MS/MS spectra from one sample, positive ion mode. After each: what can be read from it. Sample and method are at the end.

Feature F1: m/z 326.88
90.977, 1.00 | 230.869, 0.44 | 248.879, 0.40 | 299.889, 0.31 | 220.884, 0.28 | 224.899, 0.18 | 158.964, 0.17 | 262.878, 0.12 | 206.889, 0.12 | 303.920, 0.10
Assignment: Reads as inorganic or metal-containing ion. Retention 784 s.

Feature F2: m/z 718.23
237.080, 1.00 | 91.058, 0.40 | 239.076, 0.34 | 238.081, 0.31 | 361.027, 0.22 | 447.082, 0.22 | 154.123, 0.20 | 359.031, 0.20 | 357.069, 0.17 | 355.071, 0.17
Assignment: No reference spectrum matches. No formula scored well. Small ions: 154.123 C9H16NO+. Retention 749 s.

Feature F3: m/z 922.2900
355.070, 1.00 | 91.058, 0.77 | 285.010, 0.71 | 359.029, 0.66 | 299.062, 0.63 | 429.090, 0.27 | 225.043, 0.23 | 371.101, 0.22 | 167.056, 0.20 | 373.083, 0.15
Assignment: Reads as siloxane background ion. Retention 782 s.

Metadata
Source given for the study: environmental samples
Instrument: Q Exactive
Run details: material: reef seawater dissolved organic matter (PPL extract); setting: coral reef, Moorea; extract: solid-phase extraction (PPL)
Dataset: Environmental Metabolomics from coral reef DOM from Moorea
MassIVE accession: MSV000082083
